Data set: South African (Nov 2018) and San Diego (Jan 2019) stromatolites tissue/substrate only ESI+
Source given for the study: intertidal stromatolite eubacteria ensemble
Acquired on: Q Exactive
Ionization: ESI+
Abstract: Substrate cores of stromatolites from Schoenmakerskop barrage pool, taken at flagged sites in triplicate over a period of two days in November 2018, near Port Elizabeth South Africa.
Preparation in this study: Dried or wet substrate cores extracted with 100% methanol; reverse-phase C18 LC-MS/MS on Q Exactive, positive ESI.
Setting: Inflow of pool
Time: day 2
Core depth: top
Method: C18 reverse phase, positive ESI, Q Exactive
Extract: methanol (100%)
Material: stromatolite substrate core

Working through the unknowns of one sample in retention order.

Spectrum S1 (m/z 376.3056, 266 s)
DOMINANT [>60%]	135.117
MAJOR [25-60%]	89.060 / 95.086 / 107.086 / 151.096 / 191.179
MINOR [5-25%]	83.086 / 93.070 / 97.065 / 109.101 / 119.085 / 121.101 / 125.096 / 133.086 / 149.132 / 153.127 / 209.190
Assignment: C20H42NO5+; most likely C20H38O5 as [M+NH4]+. No structure assigned. Confidence 0.89.
Peak assignments: 191.179 = C14H23+; 153.127 = C10H17O+; 151.096 = C6H15O4+; 149.132 = C11H17+; 135.117 = C10H15+; 125.096 = C8H13O+; 121.101 = C9H13+; 119.085 = C9H11+; 109.101 = C8H13+; 107.086 = C8H11+; 97.065 = C6H9O+; 95.086 = C7H11+; 93.070 = C7H9+; 83.086 = C6H11+

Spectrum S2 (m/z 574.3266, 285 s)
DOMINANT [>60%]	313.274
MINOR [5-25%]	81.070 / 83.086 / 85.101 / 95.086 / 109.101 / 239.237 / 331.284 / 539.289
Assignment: A weak lead: SQMG 16:0, C25H48O11S, [M+NH4]+. Confidence 0.59.
Peak assignments: 539.289 = C25H47O10S+ (H2O + NH3 lost); 331.284 = C19H39O4+; 313.274 = C19H37O3+; 239.237 = C16H31O+; 109.101 = C8H13+; 95.086 = C7H11+; 85.101 = C6H13+; 83.086 = C6H11+; 81.070 = C6H9+

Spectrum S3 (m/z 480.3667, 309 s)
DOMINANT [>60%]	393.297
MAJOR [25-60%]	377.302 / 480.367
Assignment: Tentative composition C26H51NNaO5+. This scan alone may not settle the call. Confidence 0.69.
Peak assignments: 480.367 = C26H51NNaO5+ (precursor); 393.297 = C22H42NaO4+ (C4H9NO lost); 377.302 = C22H42NaO3+

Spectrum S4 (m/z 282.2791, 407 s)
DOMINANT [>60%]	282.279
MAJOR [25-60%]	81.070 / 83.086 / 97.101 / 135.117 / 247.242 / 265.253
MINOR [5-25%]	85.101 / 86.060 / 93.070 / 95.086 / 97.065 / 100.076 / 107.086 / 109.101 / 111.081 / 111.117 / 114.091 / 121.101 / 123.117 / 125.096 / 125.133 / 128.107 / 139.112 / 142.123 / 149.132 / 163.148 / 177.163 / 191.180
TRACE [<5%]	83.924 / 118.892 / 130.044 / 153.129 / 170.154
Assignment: A weak lead: FA 18:1 amide, C18H35NO, [M+H]+. Confidence 0.52.
Peak assignments: 282.279 = C18H36NO+ (precursor); 265.253 = C18H33O+ (NH3 lost); 247.242 = C18H31+ (H2O + NH3 lost); 170.154 = C10H20NO+; 149.132 = C11H17+; 142.123 = C8H16NO+; 139.112 = C9H15O+; 135.117 = C10H15+; 128.107 = C7H14NO+; 125.133 = C9H17+; 125.096 = C8H13O+; 123.117 = C9H15+; 121.101 = C9H13+; 114.091 = C6H12NO+; 111.117 = C8H15+; 111.081 = C7H11O+; 109.101 = C8H13+; 107.086 = C8H11+; 100.076 = C5H10NO+; 97.101 = C7H13+; 97.065 = C6H9O+; 95.086 = C7H11+; 93.070 = C7H9+; 86.060 = C4H8NO+; 85.101 = C6H13+; 83.086 = C6H11+; 81.070 = C6H9+

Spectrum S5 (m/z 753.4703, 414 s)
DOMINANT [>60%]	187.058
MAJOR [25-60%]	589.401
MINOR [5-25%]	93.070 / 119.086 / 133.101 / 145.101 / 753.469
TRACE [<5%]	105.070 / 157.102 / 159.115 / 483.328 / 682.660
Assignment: C46H66NaO7+; most likely C46H66O7 as [M+Na]+. No structure assigned. Likely class: Prenol lipids. Confidence 0.70.
Chance of each structure for C46H66O7 [M+Na]+: Myxoxanthophyll, CC(C=CC=C(C)C=CC=C(C)C=CC(OC1OC(C)C(O)C(O)C1O)C(C)(C)O)=CC=CC=C(C)C=CC=C(C)C=CC1=C(C)CC(O)CC1(C)C (15%); not listed (85%)
Peak assignments: 753.469 = C46H66NaO7+ (precursor); 589.401 = C40H54NaO2+; 187.058 = C6H12NaO5+; 157.102 = C12H13+; 145.101 = C11H13+; 133.101 = C10H13+; 119.086 = C9H11+; 105.070 = C8H9+; 93.070 = C7H9+

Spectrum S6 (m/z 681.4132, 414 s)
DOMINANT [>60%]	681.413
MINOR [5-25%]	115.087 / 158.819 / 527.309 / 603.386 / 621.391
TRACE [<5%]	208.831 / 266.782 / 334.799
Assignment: Composition C42H58NaO6+; not identified further. This scan alone may not settle the call.

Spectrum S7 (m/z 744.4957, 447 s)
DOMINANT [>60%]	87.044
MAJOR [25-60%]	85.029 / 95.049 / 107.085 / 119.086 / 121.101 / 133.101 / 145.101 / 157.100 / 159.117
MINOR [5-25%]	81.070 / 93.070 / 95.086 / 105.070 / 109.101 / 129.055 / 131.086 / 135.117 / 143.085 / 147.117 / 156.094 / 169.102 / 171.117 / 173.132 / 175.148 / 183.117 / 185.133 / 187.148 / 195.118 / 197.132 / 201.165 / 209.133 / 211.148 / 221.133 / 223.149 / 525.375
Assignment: Fragments with one fitting formula: 173.132 C13H17+, 171.117 C13H15+, 169.102 C13H13+, 159.117 C12H15+, 147.117 C11H15+, 145.101 C11H13+, 143.085 C11H11+, 135.117 C10H15+, 133.101 C10H13+, 131.086 C10H11+, 129.055 C6H9O3+, 121.101 C9H13+, 119.086 C9H11+, 109.101 C8H13+, 107.085 C8H11+, 105.070 C8H9+, 95.086 C7H11+, 95.049 C6H7O+, 93.070 C7H9+, 87.044 C4H7O2+, 85.029 C4H5O2+, 81.070 C6H9+.

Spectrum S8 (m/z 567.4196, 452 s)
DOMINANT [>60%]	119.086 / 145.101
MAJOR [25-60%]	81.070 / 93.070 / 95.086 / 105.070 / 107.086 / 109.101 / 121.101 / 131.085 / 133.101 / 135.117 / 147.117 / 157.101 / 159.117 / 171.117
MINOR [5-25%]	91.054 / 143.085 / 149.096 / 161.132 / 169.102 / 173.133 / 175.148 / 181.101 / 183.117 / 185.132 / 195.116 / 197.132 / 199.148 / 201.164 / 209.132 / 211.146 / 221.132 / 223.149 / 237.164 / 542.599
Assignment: C40H55O2+; most likely C40H54O2 as [M+H]+. No structure assigned. Likely class: Prenol lipids. Confidence 0.84.
Chance of each structure for C40H54O2 [M+H]+: Diatoxanthin, CC(C#CC1=C(C)CC(O)CC1(C)C)=CC=CC(C)=CC=CC=C(C)C=CC=C(C)C=CC1=C(C)CC(O)CC1(C)C (11%); not listed (89%)
Peak assignments: 237.164 = C18H21+; 223.149 = C17H19+; 221.132 = C17H17+; 209.132 = C16H17+; 201.164 = C15H21+; 199.148 = C15H19+; 197.132 = C15H17+; 195.116 = C15H15+; 185.132 = C14H17+; 183.117 = C14H15+; 181.101 = C14H13+; 175.148 = C13H19+; 173.133 = C13H17+; 171.117 = C13H15+; 169.102 = C13H13+; 161.132 = C12H17+; 159.117 = C12H15+; 157.101 = C12H13+; 149.096 = C10H13O+; 147.117 = C11H15+; 145.101 = C11H13+; 143.085 = C11H11+; 135.117 = C10H15+; 133.101 = C10H13+; 131.085 = C10H11+; 121.101 = C9H13+; 119.086 = C9H11+; 109.101 = C8H13+; 107.086 = C8H11+; 105.070 = C8H9+; 95.086 = C7H11+; 93.070 = C7H9+; 91.054 = C7H7+; 81.070 = C6H9+

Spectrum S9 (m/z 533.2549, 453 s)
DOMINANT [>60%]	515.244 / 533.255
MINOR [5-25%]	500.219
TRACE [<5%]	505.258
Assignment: C33H33N4O3+; most likely C33H32N4O3 as [M+H]+. No structure assigned. Confidence 0.79.
Peak assignments: 533.255 = C33H33N4O3+ (precursor); 515.244 = C33H31N4O2+ (H2O lost); 505.258 = C32H33N4O2+ (CO lost); 500.219 = C32H28N4O2+•

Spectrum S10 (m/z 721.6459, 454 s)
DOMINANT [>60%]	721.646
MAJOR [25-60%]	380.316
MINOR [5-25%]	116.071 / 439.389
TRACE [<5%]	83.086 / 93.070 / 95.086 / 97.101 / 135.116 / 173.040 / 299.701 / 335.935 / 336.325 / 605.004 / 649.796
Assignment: Fragments with one fitting formula: 116.071 C5H10NO2+, 97.101 C7H13+, 95.086 C7H11+, 83.086 C6H11+. Candidate ion formulas, none certain: C44H85N2O5+ (68% of fragment height).

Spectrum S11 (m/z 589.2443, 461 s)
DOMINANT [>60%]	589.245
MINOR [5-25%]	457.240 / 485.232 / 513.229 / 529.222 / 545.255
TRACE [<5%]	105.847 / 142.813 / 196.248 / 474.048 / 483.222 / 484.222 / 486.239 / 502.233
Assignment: Mass differences fit CO2 to 545.255, C2H4O2 to 529.222.

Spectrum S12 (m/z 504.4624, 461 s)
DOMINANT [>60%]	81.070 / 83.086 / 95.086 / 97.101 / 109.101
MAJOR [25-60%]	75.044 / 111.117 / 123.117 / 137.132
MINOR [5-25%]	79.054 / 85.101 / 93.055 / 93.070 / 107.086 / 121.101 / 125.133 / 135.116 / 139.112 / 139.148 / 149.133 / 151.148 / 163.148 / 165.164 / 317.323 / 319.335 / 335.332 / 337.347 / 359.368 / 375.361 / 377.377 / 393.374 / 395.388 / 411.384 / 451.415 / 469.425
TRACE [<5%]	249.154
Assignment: A weak lead: MG 26:0;O, C29H58O5, [M+NH4]+. Confidence 0.52.
Peak assignments: 469.425 = C29H57O4+ (H2O + NH3 lost); 451.415 = C29H55O3+ (2 H2O + NH3 lost); 411.384 = C26H51O3+ (C3H11NO2 lost); 395.388 = C26H51O2+; 393.374 = C26H49O2+; 377.377 = C26H49O+; 375.361 = C26H47O+; 359.368 = C26H47+; 165.164 = C12H21+; 163.148 = C12H19+; 151.148 = C11H19+; 149.133 = C11H17+; 139.148 = C10H19+; 139.112 = C9H15O+; 137.132 = C10H17+; 135.116 = C10H15+; 125.133 = C9H17+; 123.117 = C9H15+; 121.101 = C9H13+; 111.117 = C8H15+; 109.101 = C8H13+; 107.086 = C8H11+; 97.101 = C7H13+; 95.086 = C7H11+; 93.070 = C7H9+; 93.055 = C3H9O3+; 85.101 = C6H13+; 83.086 = C6H11+; 81.070 = C6H9+; 79.054 = C6H7+; 75.044 = C3H7O2+

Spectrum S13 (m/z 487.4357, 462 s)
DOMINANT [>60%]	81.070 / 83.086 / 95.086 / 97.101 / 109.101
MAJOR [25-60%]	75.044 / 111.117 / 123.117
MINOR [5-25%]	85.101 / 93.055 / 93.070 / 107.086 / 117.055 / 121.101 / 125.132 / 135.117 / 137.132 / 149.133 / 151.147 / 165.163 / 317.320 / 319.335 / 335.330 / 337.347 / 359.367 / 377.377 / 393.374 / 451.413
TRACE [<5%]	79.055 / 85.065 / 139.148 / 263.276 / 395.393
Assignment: C29H59O5+; most likely C29H58O5 as [M+H]+. No structure assigned. Confidence 0.84.
Peak assignments: 451.413 = C29H55O3+ (2 H2O lost); 393.374 = C26H49O2+ (C3H10O3 lost); 377.377 = C26H49O+; 359.367 = C26H47+; 337.347 = C23H45O+; 165.163 = C12H21+; 151.147 = C11H19+; 149.133 = C11H17+; 139.148 = C10H19+; 137.132 = C10H17+; 135.117 = C10H15+; 125.132 = C9H17+; 123.117 = C9H15+; 121.101 = C9H13+; 117.055 = C5H9O3+; 111.117 = C8H15+; 109.101 = C8H13+; 107.086 = C8H11+; 97.101 = C7H13+; 95.086 = C7H11+; 93.070 = C7H9+; 93.055 = C3H9O3+; 85.101 = C6H13+; 85.065 = C5H9O+; 83.086 = C6H11+; 81.070 = C6H9+; 79.055 = C6H7+; 75.044 = C3H7O2+

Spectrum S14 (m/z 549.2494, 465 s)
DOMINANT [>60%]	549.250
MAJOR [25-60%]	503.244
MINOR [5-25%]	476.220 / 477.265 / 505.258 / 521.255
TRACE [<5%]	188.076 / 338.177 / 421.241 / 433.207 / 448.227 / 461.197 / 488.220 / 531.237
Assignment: Tentative composition C33H33N4O4+. Confidence 0.58.
Chance of each structure for C33H32N4O4 [M+H]+: C=Cc1c(C)c2cc3nc4c5c6[nH]c(cc7nc(cc1[nH]2)C(C)=C7CC)c(C)c6C(=O)OC5(O)C(=O)CCC4C3C (9%); C=CC1=C(C)c2cc3[nH]c(c4c5[nH]c(cc6nc(cc1n2)C(C)=C6CC)c(C)c5C(=O)OC4=O)C(CCC=O)C3C (in silico) (5%); not listed (86%)
Peak assignments: 549.250 = C33H33N4O4+ (precursor); 531.237 = C33H31N4O3+ (H2O lost); 521.255 = C32H33N4O3+ (CO lost); 505.258 = C32H33N4O2+ (CO2 lost); 503.244 = C32H31N4O2+ (CH2O2 lost); 477.265 = C31H33N4O+ (C2O3 lost); 461.197 = C29H25N4O2+ (C4H8O2 lost); 448.227 = C31H30NO2+

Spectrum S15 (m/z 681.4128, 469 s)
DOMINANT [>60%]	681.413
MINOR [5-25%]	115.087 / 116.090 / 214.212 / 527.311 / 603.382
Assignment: Tentative composition C42H58NaO6+.

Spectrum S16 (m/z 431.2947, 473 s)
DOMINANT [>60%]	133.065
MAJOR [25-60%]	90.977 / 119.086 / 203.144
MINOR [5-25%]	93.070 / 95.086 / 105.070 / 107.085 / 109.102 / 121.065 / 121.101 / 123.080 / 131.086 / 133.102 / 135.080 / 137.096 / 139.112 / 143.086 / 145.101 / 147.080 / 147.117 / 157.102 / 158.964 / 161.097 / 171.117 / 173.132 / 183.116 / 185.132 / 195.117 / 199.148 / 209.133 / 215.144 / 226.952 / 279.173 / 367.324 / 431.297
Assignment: C30H39O2+; most likely C30H38O2 as [M+H]+. No structure assigned. Confidence 0.78.
Chance of each structure for C30H38O2 [M+H]+: CC(C=O)=CC=CC(C)=CC=CC=C(C)C=CC=C(C)C=CC1=C(C)C(=O)CCC1(C)C (in silico) (14%); not listed (86%)
Peak assignments: 431.297 = C30H39O2+ (precursor); 279.173 = C20H23O+; 209.133 = C16H17+; 203.144 = C14H19O+; 199.148 = C15H19+; 195.117 = C15H15+; 183.116 = C14H15+; 173.132 = C13H17+; 171.117 = C13H15+; 161.097 = C11H13O+; 157.102 = C12H13+; 147.117 = C11H15+; 147.080 = C10H11O+; 145.101 = C11H13+; 143.086 = C11H11+; 139.112 = C9H15O+; 137.096 = C9H13O+; 135.080 = C9H11O+; 133.102 = C10H13+; 133.065 = C9H9O+; 131.086 = C10H11+; 123.080 = C8H11O+; 121.101 = C9H13+; 121.065 = C8H9O+; 119.086 = C9H11+; 109.102 = C8H13+; 107.085 = C8H11+; 105.070 = C8H9+; 95.086 = C7H11+; 93.070 = C7H9+
